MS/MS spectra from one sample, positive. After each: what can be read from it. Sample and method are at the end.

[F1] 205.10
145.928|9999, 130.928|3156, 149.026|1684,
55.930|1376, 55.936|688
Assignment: Likely inorganic or metal-containing ion. A better scan would help confirm this. RT = 7.1 min

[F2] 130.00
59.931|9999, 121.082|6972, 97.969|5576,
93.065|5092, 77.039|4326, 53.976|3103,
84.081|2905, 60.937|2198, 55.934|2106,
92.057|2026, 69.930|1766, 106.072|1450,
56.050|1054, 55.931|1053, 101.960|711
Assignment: Likely inorganic or metal-containing ion. A better scan would help confirm this. RT = 7.2 min

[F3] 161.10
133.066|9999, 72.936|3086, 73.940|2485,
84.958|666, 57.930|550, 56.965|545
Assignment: Likely inorganic or metal-containing ion. A better scan would help confirm this. RT = 7.2 min

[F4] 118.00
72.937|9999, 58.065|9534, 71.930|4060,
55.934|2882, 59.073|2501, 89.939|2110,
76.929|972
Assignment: Likely inorganic or metal-containing ion. RT = 7.1 min

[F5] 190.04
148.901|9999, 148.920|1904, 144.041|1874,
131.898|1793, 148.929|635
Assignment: Likely inorganic or metal-containing ion. A better scan would help confirm this. RT = 7.2 min

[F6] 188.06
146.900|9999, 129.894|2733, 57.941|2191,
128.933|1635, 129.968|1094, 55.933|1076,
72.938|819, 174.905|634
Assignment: Likely inorganic or metal-containing ion. A better scan would help confirm this. RT = 7.2 min

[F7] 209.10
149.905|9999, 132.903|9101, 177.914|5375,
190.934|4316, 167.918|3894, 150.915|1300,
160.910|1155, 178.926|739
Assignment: Likely inorganic or metal-containing ion. RT = 7.2 min

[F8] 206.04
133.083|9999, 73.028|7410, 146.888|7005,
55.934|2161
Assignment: Likely inorganic or metal-containing ion. A better scan would help confirm this. RT = 7.2 min

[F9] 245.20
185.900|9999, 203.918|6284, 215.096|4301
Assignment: Likely inorganic or metal-containing ion. A better scan would help confirm this. RT = 7.2 min

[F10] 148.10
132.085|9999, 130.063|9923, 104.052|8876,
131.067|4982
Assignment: Likely inorganic or metal-containing ion. A better scan would help confirm this. RT = 7.1 min

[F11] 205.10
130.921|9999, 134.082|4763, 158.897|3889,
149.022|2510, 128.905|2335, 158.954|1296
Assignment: Likely inorganic or metal-containing ion. A better scan would help confirm this. RT = 7.2 min

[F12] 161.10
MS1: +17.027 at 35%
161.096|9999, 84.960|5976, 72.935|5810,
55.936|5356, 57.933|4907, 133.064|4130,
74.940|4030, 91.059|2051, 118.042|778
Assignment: Likely inorganic or metal-containing ion. A better scan would help confirm this. RT = 7.1 min

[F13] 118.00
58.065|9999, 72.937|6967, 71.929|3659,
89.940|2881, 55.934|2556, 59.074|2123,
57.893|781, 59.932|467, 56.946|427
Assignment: Likely inorganic or metal-containing ion. RT = 7.2 min

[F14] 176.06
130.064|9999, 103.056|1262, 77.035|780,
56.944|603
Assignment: Likely inorganic or metal-containing ion. A better scan would help confirm this. RT = 7.2 min

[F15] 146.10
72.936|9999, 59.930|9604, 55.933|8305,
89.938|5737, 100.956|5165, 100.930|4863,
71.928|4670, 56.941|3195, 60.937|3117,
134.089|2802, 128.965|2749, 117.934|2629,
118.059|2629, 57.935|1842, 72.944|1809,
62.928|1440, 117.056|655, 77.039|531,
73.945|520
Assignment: Likely inorganic or metal-containing ion. RT = 7.1 min

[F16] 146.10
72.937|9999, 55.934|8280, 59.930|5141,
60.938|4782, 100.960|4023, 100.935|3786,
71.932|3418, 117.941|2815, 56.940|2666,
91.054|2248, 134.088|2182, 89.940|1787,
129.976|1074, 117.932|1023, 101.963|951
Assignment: Likely inorganic or metal-containing ion. RT = 7.2 min

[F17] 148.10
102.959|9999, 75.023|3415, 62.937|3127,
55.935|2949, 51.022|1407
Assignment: Likely inorganic or metal-containing ion. A better scan would help confirm this. RT = 7.2 min

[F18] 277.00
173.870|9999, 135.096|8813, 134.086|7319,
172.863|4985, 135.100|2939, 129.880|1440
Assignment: Likely inorganic or metal-containing ion. A better scan would help confirm this. RT = 7.2 min

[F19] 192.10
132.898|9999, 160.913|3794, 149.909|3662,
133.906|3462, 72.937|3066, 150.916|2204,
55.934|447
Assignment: Likely inorganic or metal-containing ion. RT = 7.2 min

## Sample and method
Acquired on: ABI Sciex 5600 TripleTOF
Run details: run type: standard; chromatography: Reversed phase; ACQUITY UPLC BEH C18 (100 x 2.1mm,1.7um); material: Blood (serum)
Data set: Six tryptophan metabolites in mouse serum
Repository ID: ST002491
